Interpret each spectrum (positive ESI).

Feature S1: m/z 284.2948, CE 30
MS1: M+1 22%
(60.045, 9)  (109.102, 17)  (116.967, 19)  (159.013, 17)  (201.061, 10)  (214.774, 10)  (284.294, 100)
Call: Ion formula probably C18H38NO+. This scan alone may not settle the call. It comes off at 3110 s.

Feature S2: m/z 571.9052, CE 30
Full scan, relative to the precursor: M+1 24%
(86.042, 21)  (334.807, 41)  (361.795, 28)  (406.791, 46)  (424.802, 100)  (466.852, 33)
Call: Reads as inorganic or metal-containing ion. It comes off at 3107 s.

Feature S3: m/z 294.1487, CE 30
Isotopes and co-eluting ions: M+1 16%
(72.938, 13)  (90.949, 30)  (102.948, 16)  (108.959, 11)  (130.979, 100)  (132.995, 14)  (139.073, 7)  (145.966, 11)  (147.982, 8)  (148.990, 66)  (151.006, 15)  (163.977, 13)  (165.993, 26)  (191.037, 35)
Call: Reads as iron adduct ion (FeC12H30O4+). It comes off at 2968 s.

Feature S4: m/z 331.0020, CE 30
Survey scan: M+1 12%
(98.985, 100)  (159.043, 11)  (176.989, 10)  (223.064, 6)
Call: Reads as inorganic or metal-containing ion. It comes off at 3074 s.

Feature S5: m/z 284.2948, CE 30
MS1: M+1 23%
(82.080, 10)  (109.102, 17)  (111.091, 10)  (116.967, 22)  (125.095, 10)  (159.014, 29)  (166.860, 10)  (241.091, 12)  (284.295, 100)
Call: Ion formula probably C18H38NO+. It comes off at 3166 s.

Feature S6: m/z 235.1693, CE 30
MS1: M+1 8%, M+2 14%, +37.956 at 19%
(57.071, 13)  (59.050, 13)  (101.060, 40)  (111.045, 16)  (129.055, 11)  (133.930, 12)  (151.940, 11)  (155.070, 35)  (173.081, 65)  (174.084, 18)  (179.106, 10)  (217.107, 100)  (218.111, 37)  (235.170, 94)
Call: Ion formula probably C15H23O2+. The call may need more than this one scan. Some main peaks are unassigned, so the spectrum may be mixed. It comes off at 3065 s.

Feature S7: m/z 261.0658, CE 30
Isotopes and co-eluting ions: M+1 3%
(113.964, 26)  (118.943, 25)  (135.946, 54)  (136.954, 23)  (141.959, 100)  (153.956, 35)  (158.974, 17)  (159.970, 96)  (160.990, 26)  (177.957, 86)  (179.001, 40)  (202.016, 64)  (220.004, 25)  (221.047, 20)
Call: Reads as iron adduct ion (FeC9H19NO4+). It comes off at 3154 s.

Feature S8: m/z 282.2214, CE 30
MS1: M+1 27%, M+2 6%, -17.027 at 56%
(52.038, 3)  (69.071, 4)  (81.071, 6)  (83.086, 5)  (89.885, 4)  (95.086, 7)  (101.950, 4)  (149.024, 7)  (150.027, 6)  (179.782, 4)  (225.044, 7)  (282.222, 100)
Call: Ion formula probably C20H28N+. The call may need more than this one scan. It comes off at 3115 s.

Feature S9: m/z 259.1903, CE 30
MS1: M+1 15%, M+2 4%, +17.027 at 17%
(57.071, 25)[C4H9+]  (69.071, 8)[C5H9+ loss of C9H18O4]  (101.060, 54)[C5H9O2+ loss of C9H18O2]  (111.045, 54)[C6H7O2+ loss of C8H20O2]  (113.060, 24)[C6H9O2+ loss of C8H18O2]  (129.055, 100)[C6H9O3+ loss of C8H18O]  (139.963, 9)  (147.065, 64)[C6H11O4+ loss of C8H16]  (171.101, 23)[C9H15O3+ loss of C5H12O]  (174.986, 12)  (175.064, 7)  (175.963, 7)  (185.118, 13)[C10H17O3+ loss of C4H10O]  (189.112, 6)[C9H17O4+ loss of C5H10]
Call: Tentatively dibutyladipate, CCCCOC(=O)CCCCC(=O)OCCCC (C14H26O4, [M+H]+). Class: Fatty Acyls. It comes off at 2997 s.
Candidates for C14H26O4 [M+H]+, with the chance of each: dibutyladipate, CCCCOC(=O)CCCCC(=O)OCCCC 0.54 | Diisobutyl adipate, CC(C)COC(=O)CCCCC(=O)OCC(C)C 0.19 | not listed 0.27

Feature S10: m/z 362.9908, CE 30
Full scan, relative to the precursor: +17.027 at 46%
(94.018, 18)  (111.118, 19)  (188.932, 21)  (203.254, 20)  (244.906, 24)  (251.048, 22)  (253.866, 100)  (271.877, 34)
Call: Reads as inorganic or metal-containing ion. It comes off at 3067 s.

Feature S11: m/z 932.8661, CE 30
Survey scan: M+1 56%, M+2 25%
(69.070, 37)[C5H9+]  (71.086, 29)[C5H11+]  (81.070, 34)[C6H9+]  (83.086, 50)[C6H11+]  (85.102, 41)[C6H13+]  (95.086, 51)[C7H11+]  (97.102, 45)[C7H13+]  (109.102, 30)[C8H13+]  (109.945, 24)  (338.095, 25)  (603.538, 52)  (633.578, 100)  (668.822, 25)  (699.145, 28)
Call: Ion formula C59H114NO6+; adduct and structure open. Class: Glycerolipids. This scan alone may not settle the call. It comes off at 2961 s.

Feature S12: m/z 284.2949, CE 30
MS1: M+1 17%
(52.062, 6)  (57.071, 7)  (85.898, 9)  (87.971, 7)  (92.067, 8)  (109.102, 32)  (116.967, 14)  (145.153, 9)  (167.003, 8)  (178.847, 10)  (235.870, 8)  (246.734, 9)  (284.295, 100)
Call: Ion formula C18H38NO+; adduct and structure open. It comes off at 3054 s.

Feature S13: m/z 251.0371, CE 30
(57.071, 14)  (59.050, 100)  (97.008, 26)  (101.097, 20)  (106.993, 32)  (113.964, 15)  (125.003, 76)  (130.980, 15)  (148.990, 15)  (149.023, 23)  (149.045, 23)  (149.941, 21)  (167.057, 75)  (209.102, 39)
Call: No confident formula. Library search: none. The spectrum may be mixed. It comes off at 3105 s.

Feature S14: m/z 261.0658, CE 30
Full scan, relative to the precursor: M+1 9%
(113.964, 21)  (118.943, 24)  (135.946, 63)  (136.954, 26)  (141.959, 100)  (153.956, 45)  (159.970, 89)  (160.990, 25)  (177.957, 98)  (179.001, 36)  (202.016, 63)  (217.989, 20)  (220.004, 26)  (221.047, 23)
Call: Reads as iron adduct ion (FeC9H19NO4+). It comes off at 3103 s.

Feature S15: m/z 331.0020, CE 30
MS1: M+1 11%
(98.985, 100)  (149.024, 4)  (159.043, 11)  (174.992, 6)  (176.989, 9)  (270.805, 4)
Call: Ranked ion formulas (unconfirmed): C8H8N2NaO11+, score 0.16. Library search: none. It comes off at 2974 s.

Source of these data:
Organism listed for the study: Reticulitermes speratus
Acquired on: Q Exactive
Sample: organism: Reticulitermes speratus; sex: female; tissue: Secondary queen midgut content; isolate: SQMC_MT552
